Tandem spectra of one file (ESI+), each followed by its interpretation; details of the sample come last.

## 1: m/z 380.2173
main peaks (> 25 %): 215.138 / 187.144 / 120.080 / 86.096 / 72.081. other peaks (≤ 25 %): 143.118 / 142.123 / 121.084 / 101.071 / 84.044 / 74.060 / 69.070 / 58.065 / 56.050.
Tentatively Thr-Ile-Phe, CCC(C)C(NC(=O)C(N)C(C)O)C(=O)NC(Cc1ccccc1)C(=O)O or a related isomer (C19H29N3O5, [M+H]+). (p = 0.52). tR 4.4 min.
Ranked candidates for C19H29N3O5 [M+H]+: Thr-Ile-Phe, CCC(C)C(NC(=O)C(N)C(C)O)C(=O)NC(Cc1ccccc1)C(=O)O 0.44; Thr-Leu-Phe, CC(C)CC(NC(=O)C(N)C(C)O)C(=O)NC(Cc1ccccc1)C(=O)O 0.07; none of these 0.49
Annotated peaks: 56.050 C3H6N+; 58.065 C3H8N+; 69.070 C5H9+; 72.081 C4H10N+; 74.060 C3H8NO+; 84.044 C4H6NO+; 86.096 C5H12N+; 101.071 C4H9N2O+; 120.080 C8H10N+; 142.123 C8H16NO+; 143.118 C7H15N2O+; 187.144 C9H19N2O2+; 215.138 C10H19N2O3+

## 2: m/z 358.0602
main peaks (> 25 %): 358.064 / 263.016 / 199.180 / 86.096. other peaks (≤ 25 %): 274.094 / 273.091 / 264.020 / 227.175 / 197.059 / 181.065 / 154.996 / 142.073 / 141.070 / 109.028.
Likely metal adduct ion. (p = 0.66). tR 4.4 min.

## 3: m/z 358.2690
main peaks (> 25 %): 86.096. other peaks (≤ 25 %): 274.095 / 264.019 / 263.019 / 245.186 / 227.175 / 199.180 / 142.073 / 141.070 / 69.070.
Likely formula C18H35N3O4 ([M+H]+, ion C18H36N3O4+). (p = 0.97). tR 4.4 min.
Ranked candidates for C18H35N3O4 [M+H]+: Ile-Ile-Ile, CCC(C)C(N)C(=O)NC(C(=O)NC(C(=O)O)C(C)CC)C(C)CC 0.09; Leu-leu-leu, CC(C)CC(N)C(=O)NC(CC(C)C)C(=O)NC(CC(C)C)C(=O)O 0.08; Ile-Leu-Ile, CCC(C)C(N)C(=O)NC(CC(C)C)C(=O)NC(C(=O)O)C(C)CC 0.04; Ile-Ile-Leu, CCC(C)C(N)C(=O)NC(C(=O)NC(CC(C)C)C(=O)O)C(C)CC 0.03; none of these 0.76
Annotated peaks: 69.070 C5H9+; 86.096 C5H12N+; 141.070 C11H9+; 199.180 C11H23N2O+; 227.175 C12H23N2O2+; 245.186 C12H25N2O3+

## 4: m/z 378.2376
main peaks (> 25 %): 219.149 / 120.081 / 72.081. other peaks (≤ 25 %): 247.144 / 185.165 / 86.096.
Tentatively Phe-Leu-Val, CC(C)CC(NC(=O)C(N)Cc1ccccc1)C(=O)NC(C(=O)O)C(C)C or a related isomer (C20H31N3O4, [M+H]+). Likely class: Polypeptides. (p = 0.53). tR 4.4 min.
Annotated peaks: 72.081 C4H10N+; 86.096 C5H12N+; 120.081 C8H10N+; 185.165 C10H21N2O+; 219.149 C13H19N2O+; 247.144 C14H19N2O2+

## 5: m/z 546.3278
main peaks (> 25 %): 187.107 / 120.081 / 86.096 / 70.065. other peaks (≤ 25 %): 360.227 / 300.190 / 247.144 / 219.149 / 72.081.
Likely formula C28H43N5O6 ([M+H]+, ion C28H44N5O6+). Likely class: Polypeptides. (p = 0.89). tR 4.4 min.
Annotated peaks: 70.065 C4H8N+; 72.081 C4H10N+; 86.096 C5H12N+; 120.081 C8H10N+; 187.107 C8H15N2O3+; 219.149 C13H19N2O+; 247.144 C14H19N2O2+; 300.190 C14H26N3O4+; 360.227 C20H30N3O3+

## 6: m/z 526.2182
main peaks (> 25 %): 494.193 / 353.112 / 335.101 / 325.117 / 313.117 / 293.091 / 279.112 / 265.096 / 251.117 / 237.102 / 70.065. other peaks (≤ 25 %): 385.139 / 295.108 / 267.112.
Precursor loses CH4O to 494.193. Low-mass fragments fit 70.065 C4H8N+. No confident formula. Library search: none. tR 4.4 min.

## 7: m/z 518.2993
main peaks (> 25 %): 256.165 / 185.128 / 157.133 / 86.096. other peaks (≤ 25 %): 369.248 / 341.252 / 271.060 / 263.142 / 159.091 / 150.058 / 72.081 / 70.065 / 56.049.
Tentative composition C23H44N5O6S+. (p = 0.83). tR 4.4 min.
Ranked candidates for C23H43N5O6S [M+H]+: CSCCC(NC(=O)C(CC(C)C)NC(=O)C(C)NC(=O)C(CC(C)C)NC(=O)C(C)N)C(=O)O (in silico) 0.10; none of these 0.90
Annotated peaks: 56.049 C3H6N+; 70.065 C4H8N+; 72.081 C4H10N+; 86.096 C5H12N+; 150.058 C5H12NO2S+; 157.133 C8H17N2O+; 159.091 C10H11N2+; 185.128 C9H17N2O2+; 256.165 C12H22N3O3+; 369.248 C18H33N4O4+

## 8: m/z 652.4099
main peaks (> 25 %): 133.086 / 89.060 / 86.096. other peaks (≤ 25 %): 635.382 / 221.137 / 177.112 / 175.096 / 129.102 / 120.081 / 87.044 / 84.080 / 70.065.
Tentative composition C28H62NO15+. (p = 0.90). tR 4.4 min.
Annotated peaks: 87.044 C4H7O2+; 89.060 C4H9O2+; 133.086 C6H13O3+; 175.096 C8H15O4+; 177.112 C8H17O4+; 221.137 C10H21O5+; 635.382 C28H59O15+

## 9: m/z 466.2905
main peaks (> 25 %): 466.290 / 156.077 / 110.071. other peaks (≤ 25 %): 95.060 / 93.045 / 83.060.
Tentative composition C24H40N3O6+. Likely class: Carboxylic acids and derivatives. (p = 0.64). tR 4.5 min.
Annotated peaks: 83.060 C4H7N2+; 93.045 C5H5N2+; 95.060 C5H7N2+; 110.071 C5H8N3+; 156.077 C6H10N3O2+; 466.290 C24H40N3O6+ (precursor)

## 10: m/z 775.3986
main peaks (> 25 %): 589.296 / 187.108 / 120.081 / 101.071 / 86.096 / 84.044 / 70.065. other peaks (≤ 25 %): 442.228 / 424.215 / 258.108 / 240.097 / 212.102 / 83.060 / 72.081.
Likely formula C36H54N8O11 ([M+H]+, ion C36H55N8O11+). Likely class: Polypeptides. (p = 0.88). tR 4.5 min.
Ranked candidates for C36H54N8O11 [M+H]+: CC(C)CC(NC(=O)C(CCC(=O)O)NC(=O)C(N)CCC(N)=O)C(=O)NC(C)C(=O)NC(Cc1ccccc1)C(=O)N1CCCC1C(=O)NC(C)C(=O)O (in silico) 0.11; none of these 0.89
Annotated peaks: 70.065 C4H8N+; 72.081 C4H10N+; 83.060 C4H7N2+; 84.044 C4H6NO+; 86.096 C5H12N+; 101.071 C4H9N2O+; 120.081 C8H10N+; 187.108 C8H15N2O3+; 212.102 C9H14N3O3+; 240.097 C10H14N3O4+; 258.108 C10H16N3O5+; 424.215 C14H30N7O8+; 589.296 C28H41N6O8+

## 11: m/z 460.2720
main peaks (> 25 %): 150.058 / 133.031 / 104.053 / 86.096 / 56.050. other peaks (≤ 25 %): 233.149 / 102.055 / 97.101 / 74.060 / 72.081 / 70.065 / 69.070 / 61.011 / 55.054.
Tentative composition C23H42NO6S+. Likely class: Carboxylic acids and derivatives. (p = 0.76). tR 4.5 min.
Annotated peaks: 55.054 C4H7+; 56.050 C3H6N+; 61.011 C2H5S+; 69.070 C5H9+; 70.065 C4H8N+; 72.081 C4H10N+; 74.060 C3H8NO+; 86.096 C5H12N+; 97.101 C7H13+; 102.055 C4H8NO2+; 104.053 C4H10NS+; 133.031 C5H9O2S+; 150.058 C5H12NO2S+

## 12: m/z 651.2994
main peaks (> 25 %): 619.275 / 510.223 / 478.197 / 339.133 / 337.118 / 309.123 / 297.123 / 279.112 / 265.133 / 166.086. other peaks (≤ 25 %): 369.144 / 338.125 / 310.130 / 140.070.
Likely formula C34H42N4O9 ([M+H]+, ion C34H43N4O9+). Likely class: Tetrapyrroles and derivatives. (p = 0.80). tR 4.5 min.
Ranked candidates for C34H42N4O9 [M+H]+: COC(=O)C1C(=O)c2c([nH]c(CC3NC(=O)C(C)=C3CCO)c2C)C1c1[nH]c(CC2NC(=O)C(CCO)=C2C)c(C)c1CCC(=O)O (in silico) 0.06; COC(=O)C1C(=O)c2c([nH]c(Cc3[nH]c(C=O)c(C)c3CCO)c2C)C1c1[nH]c(CC2NC(=O)C(CO)C2C)c(C)c1CCC(=O)O (in silico) 0.04; none of these 0.90
Annotated peaks: 140.070 C7H10NO2+; 166.086 C9H12NO2+; 265.133 C17H17N2O+; 279.112 C17H15N2O2+; 297.123 C17H17N2O3+; 309.123 C18H17N2O3+; 310.130 C18H18N2O3+•; 337.118 C19H17N2O4+; 338.125 C19H18N2O4+•; 339.133 C19H19N2O4+; 369.144 C20H21N2O5+; 478.197 C26H28N3O6+; 510.223 C27H32N3O7+; 619.275 C33H39N4O8+

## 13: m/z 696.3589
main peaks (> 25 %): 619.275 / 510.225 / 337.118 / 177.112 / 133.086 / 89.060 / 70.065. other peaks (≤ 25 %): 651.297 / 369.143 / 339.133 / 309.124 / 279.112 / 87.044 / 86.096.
Low-mass fragments fit 133.086 C6H13O3+, 89.060 C4H9O2+, 87.044 C4H7O2+, 86.096 C5H12N+, 70.065 C4H8N+. No confident formula. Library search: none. tR 4.5 min.

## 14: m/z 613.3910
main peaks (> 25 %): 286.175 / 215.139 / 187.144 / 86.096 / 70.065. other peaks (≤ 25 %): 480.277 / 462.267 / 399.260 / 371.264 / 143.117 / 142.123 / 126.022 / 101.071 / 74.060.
Tentatively CCC(C)C(NC(=O)C(N)C(C)O)C(=O)NC(CC(C)C)C(=O)NC(C)C(=O)N1CCCC1C(=O)NC(C(=O)O)C(C)C or a related isomer (C29H52N6O8, [M+H]+). (p = 0.52). tR 4.5 min.
Annotated peaks: 70.065 C4H8N+; 74.060 C3H8NO+; 86.096 C5H12N+; 101.071 C4H9N2O+; 142.123 C8H16NO+; 143.117 C7H15N2O+; 187.144 C9H19N2O2+; 215.139 C10H19N2O3+; 286.175 C13H24N3O4+; 371.264 C18H35N4O4+; 399.260 C19H35N4O5+; 462.267 C20H38N4O8+•

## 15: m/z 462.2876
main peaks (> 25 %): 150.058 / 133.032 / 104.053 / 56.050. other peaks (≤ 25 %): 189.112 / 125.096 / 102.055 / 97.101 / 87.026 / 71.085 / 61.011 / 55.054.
Tentative composition C23H44NO6S+. (p = 0.72). tR 4.6 min.
Annotated peaks: 55.054 C4H7+; 56.050 C3H6N+; 61.011 C2H5S+; 71.085 C5H11+; 87.026 C4H7S+; 97.101 C7H13+; 102.055 C4H8NO2+; 104.053 C4H10NS+; 125.096 C8H13O+; 133.032 C5H9O2S+; 150.058 C5H12NO2S+; 189.112 C9H17O4+

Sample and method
Source: Mus musculus
MS platform: Q Exactive
Preparation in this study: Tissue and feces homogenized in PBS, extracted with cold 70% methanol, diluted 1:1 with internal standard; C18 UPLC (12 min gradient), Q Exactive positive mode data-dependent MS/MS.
Material: feces
Extract: 70% methanol
Project: BAAT knockout mouse metabolome
